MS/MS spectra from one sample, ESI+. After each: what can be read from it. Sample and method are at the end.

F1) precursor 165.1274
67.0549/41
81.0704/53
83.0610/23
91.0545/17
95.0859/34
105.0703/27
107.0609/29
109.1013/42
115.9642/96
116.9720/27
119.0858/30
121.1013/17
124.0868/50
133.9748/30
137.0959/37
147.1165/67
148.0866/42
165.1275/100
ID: The ion is C11H17O+. (p = 1.00). Elutes at 394 s.
Peak assignments: 165.1275 precursor; 147.1165 C11H15+ loss of H2O; 137.0959 C9H13O+ loss of C2H4; 121.1013 C9H13+ loss of C2H4O; 119.0858 C9H11+ loss of C2H6O; 109.1013 C8H13+ loss of C3H4O; 105.0703 C8H9+ loss of C3H8O; 95.0859 C7H11+ loss of C4H6O; 91.0545 C7H7+ loss of C4H10O; 81.0704 C6H9+ loss of C5H8O; 67.0549 C5H7+ loss of C6H10O

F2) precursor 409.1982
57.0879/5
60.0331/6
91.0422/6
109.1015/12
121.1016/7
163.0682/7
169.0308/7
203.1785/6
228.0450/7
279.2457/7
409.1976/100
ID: Ion formula probably C23H30NaO5+. Elutes at 395 s.

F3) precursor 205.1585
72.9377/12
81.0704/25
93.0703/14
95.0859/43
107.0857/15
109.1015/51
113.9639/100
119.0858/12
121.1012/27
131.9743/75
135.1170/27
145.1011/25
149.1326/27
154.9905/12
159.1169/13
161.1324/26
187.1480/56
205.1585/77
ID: The ion is C14H21O+. (p = 0.99). Elutes at 397 s.
Structure candidates for C14H20O [M+H]+, most likely first: 12% 2-Benzylidene-1-heptanol, CCCCCC(=Cc1ccccc1)CO; 88% none of these
Peak assignments: 205.1585 precursor; 187.1480 C14H19+ loss of H2O; 161.1324 C12H17+ loss of C2H4O; 159.1169 C12H15+ loss of C2H6O; 149.1326 C11H17+ loss of C3H4O; 145.1011 C11H13+ loss of C3H8O; 135.1170 C10H15+ loss of C4H6O; 121.1012 C9H13+ loss of C5H8O; 119.0858 C9H11+ loss of C5H10O; 109.1015 C8H13+ loss of C6H8O; 107.0857 C8H11+ loss of C6H10O; 95.0859 C7H11+ loss of C7H10O; 93.0703 C7H9+ loss of C7H12O; 81.0704 C6H9+ loss of C8H12O

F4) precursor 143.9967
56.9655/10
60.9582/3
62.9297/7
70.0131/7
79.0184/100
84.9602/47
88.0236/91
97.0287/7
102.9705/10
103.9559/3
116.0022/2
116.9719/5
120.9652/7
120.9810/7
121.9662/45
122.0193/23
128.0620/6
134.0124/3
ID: By mass alone: 97.0287 C5H5O2+, 79.0184 C5H3O+. Elutes at 399 s.

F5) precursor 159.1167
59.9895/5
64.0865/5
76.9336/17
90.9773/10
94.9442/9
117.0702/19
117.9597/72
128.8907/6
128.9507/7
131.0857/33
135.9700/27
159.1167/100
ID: The ion is C12H15+. A better scan would help confirm this. Elutes at 399 s.

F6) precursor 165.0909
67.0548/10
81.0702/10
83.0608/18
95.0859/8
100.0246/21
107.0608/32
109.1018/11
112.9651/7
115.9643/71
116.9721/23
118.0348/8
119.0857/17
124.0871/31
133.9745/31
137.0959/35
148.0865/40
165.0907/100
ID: C10H13O2+; most likely C10H12O2 as [M+H]+. No structure assigned. Elutes at 400 s.

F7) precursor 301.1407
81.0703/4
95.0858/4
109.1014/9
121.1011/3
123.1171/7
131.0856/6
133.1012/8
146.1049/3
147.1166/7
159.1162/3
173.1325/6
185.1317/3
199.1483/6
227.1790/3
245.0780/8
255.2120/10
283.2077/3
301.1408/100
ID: C16H22NaO4+; most likely C16H22O4 as [M+Na]+. No structure assigned. (p = 0.74). Elutes at 403 s.
Structure candidates for C16H22O4 [M+Na]+, most likely first: 22% Dibutyl phthalate, CCCCOC(=O)c1ccccc1C(=O)OCCCC; 8% Diisobutyl phthalate, CC(C)COC(=O)c1ccccc1C(=O)OCC(C)C; 6% Dibutyl terephthalate, CCCCOC(=O)c1ccc(C(=O)OCCCC)cc1; 64% none of these
Peak assignments: 301.1408 precursor; 245.0780 C12H14NaO4+ loss of C4H8; 199.1483 C15H19+ loss of CH3NaO4; 185.1317 C14H17+ loss of C2H5NaO4; 173.1325 C13H17+ loss of C3H5NaO4; 159.1162 C12H15+ loss of C4H7NaO4; 147.1166 C11H15+ loss of C5H7NaO4; 133.1012 C10H13+ loss of C6H9NaO4; 131.0856 C10H11+ loss of C6H11NaO4; 123.1171 C9H15+ loss of C7H7NaO4; 121.1011 C9H13+ loss of C7H9NaO4; 109.1014 C8H13+ loss of C8H9NaO4; 95.0858 C7H11+; 81.0703 C6H9+

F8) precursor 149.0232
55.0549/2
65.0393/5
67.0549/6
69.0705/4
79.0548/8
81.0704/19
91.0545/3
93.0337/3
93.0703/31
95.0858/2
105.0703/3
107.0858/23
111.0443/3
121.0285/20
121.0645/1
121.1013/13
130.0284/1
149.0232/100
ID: The ion is C8H5O3+. Elutes at 403 s.

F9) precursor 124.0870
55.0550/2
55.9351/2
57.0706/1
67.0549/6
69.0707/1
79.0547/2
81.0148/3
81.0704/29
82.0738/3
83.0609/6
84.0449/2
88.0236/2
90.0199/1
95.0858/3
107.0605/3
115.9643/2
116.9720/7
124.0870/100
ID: C6H10N3+; most likely C6H9N3 as [M+H]+. No structure assigned. Elutes at 405 s.

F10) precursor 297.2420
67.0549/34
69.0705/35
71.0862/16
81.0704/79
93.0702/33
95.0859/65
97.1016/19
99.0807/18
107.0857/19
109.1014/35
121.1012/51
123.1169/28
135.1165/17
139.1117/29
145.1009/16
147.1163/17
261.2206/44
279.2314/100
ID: A weak lead: FA 18:2;O, C18H32O3, [M+H]+. (p = 0.53). Elutes at 406 s.
Peak assignments: 279.2314 C18H31O2+ loss of H2O; 261.2206 C18H29O+ loss of 2 H2O; 147.1163 C11H15+ loss of C7H18O3; 145.1009 C11H13+ loss of C7H20O3; 139.1117 C9H15O+ loss of C9H18O2; 135.1165 C10H15+ loss of C8H18O3; 123.1169 C9H15+ loss of C9H18O3; 121.1012 C9H13+ loss of C9H20O3; 109.1014 C8H13+ loss of C10H20O3; 107.0857 C8H11+ loss of C10H22O3; 99.0807 C6H11O+ loss of C12H22O2; 97.1016 C7H13+; 95.0859 C7H11+; 93.0702 C7H9+; 81.0704 C6H9+; 71.0862 C5H11+; 69.0705 C5H9+; 67.0549 C5H7+

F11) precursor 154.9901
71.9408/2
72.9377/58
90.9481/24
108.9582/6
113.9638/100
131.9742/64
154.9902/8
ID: Reads as inorganic or metal-containing ion. (p = 0.80). Elutes at 408 s.

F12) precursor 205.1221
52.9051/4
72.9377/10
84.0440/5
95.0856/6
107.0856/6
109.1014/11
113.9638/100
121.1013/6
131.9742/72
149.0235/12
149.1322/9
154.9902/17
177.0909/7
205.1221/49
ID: Reads as inorganic or metal-containing ion. (p = 0.80). Elutes at 409 s.

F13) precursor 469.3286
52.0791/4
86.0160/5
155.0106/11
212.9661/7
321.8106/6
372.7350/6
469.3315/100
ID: Ion formula probably C30H45O4+. A better scan would help confirm this. Elutes at 409 s.

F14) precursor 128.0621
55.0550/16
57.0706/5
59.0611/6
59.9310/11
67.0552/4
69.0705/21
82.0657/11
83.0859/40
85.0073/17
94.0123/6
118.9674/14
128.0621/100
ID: Unknown. Elutes at 416 s.

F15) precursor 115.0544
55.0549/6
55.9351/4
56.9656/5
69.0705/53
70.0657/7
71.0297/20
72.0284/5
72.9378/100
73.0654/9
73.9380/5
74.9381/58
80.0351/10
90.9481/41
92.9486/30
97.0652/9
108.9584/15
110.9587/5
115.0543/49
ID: Not annotated. Elutes at 417 s.

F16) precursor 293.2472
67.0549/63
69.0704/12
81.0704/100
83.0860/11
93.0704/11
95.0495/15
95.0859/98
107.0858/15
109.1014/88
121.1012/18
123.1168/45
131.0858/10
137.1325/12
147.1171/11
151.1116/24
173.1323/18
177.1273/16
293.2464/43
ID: A weak lead: FA 18:3 methyl ester, C19H32O2, [M+H]+. (p = 0.57). Elutes at 429 s.
Peak assignments: 293.2464 precursor; 177.1273 C12H17O+ loss of C7H16O; 151.1116 C10H15O+ loss of C9H18O; 147.1171 C11H15+ loss of C8H18O2; 137.1325 C10H17+ loss of C9H16O2; 131.0858 C10H11+ loss of C9H22O2; 123.1168 C9H15+ loss of C10H18O2; 121.1012 C9H13+ loss of C10H20O2; 109.1014 C8H13+ loss of C11H20O2; 107.0858 C8H11+ loss of C11H22O2; 95.0859 C7H11+ loss of C12H22O2; 95.0495 C6H7O+ loss of C13H26O; 93.0704 C7H9+; 83.0860 C6H11+; 81.0704 C6H9+; 69.0704 C5H9+; 67.0549 C5H7+

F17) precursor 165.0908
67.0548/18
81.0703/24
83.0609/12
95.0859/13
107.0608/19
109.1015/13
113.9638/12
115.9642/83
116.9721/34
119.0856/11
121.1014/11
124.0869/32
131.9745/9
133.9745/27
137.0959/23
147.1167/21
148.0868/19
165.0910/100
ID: Ion formula probably C10H13O2+. Elutes at 431 s.

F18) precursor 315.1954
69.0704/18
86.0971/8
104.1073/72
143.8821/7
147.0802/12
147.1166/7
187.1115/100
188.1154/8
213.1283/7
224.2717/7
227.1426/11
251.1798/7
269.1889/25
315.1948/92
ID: C20H27O3+; most likely C20H26O3 as [M+H]+. No structure assigned. Class: Prenol lipids. (p = 0.88). Elutes at 431 s.
Structure candidates for C20H26O3 [M+H]+, most likely first: 18% CC(C)c1ccc2c(c1)C(=O)CC1C(C)(C(=O)O)CCCC21C; 7% CC(C)c1ccc2c(c1)C(=O)CC1C(C)(OC=O)CCCC21C; 6% CC(C)c1ccc2c(c1)C(=O)CC1(C)C(C(=O)O)CCCC21C; 4% C=CCOc1ccc2c(c1)C1(C)CCCC(C)(C(=O)O)C1CC2; 3% 12-Oxograndiflorenic acid, C=C1CC23CCC4C(C)(C(=O)O)CCCC4(C)C2=CC(=O)C1C3; 62% none of these
Peak assignments: 315.1948 precursor; 251.1798 C19H23+ loss of CH2O2 + H2O; 227.1426 C16H19O+ loss of C4H8O2; 213.1283 C15H17O+ loss of C5H10O2; 187.1115 C13H15O+ loss of C7H12O2; 147.1166 C11H15+ loss of C9H12O3; 147.0802 C10H11O+ loss of C10H16O2; 69.0704 C5H9+

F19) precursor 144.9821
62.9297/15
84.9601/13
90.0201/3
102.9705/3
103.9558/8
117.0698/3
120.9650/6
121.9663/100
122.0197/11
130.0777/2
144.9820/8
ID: Reads as inorganic or metal-containing ion. (p = 0.80). Elutes at 432 s.

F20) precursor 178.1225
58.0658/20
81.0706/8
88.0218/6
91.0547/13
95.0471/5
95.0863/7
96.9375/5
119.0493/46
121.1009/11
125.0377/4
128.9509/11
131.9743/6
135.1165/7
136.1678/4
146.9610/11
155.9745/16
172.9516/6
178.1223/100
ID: C11H16NO+; most likely C11H16NO as [M]+. No structure assigned. (p = 0.85). Elutes at 433 s.
Structure candidates for C11H16NO [M]+, most likely first: 35% (2-formylphenyl)methyl-trimethylazanium, C[N+](C)(C)Cc1ccccc1C=O; 14% trimethyl(phenacyl)azanium, C[N+](C)(C)CC(=O)c1ccccc1; 12% (3-formylphenyl)methyl-trimethylazanium, C[N+](C)(C)Cc1cccc(C=O)c1; 10% (4-formylphenyl)methyl-trimethylazanium, C[N+](C)(C)Cc1ccc(C=O)cc1; 29% none of these
Peak assignments: 178.1223 precursor; 135.1165 C10H15+ loss of HNCO; 121.1009 C9H13+ loss of C2H3NO; 119.0493 C8H7O+ loss of C3H9N; 95.0863 C7H11+ loss of C4H5NO; 91.0547 C7H7+ loss of C4H9NO; 81.0706 C6H9+ loss of C5H7NO; 58.0658 C3H8N+ loss of C8H8O

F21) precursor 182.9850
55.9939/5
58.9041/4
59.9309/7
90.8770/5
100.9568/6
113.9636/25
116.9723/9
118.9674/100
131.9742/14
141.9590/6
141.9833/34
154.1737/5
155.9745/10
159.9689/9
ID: Reads as inorganic or metal-containing ion. (p = 0.80). Elutes at 433 s.

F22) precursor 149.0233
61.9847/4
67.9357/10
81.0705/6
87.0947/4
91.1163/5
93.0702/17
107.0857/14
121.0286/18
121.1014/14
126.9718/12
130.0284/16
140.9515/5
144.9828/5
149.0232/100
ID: Ion formula probably C8H5O3+. Elutes at 434 s.

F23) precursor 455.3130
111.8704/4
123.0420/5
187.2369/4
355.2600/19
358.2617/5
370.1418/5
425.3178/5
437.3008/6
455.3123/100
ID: Ion formula probably C27H44NaO4+. A better scan would help confirm this. Elutes at 435 s.

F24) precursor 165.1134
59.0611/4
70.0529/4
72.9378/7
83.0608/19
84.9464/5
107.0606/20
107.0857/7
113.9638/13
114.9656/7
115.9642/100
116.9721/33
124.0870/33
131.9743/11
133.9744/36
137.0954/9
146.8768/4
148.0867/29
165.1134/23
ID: Ion formula probably C8H13N4+. Some main peaks are unassigned, so the spectrum may be mixed. Elutes at 439 s.

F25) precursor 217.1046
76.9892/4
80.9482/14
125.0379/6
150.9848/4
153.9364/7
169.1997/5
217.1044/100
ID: Reads as inorganic or metal-containing ion. A better scan would help confirm this. (p = 0.78). Elutes at 439 s.

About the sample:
Organism: Rattus norvegicus
Instrument: Q Exactive
Study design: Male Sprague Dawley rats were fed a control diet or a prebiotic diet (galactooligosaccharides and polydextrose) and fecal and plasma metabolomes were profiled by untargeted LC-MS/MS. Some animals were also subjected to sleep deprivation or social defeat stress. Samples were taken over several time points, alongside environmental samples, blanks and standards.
This injection: material: feces; treatment: prebiotic diet (GOS and polydextrose); extract: methanol-water methanol-water (1:1); method: C18 reverse phase, positive mode, Q Exactive; strain: Sprague Dawley; time: time point 2; latitude and longitude as deposited: 42.06 N, 87.67 W
Project: ONR Primary - Stool and Plasma
MassIVE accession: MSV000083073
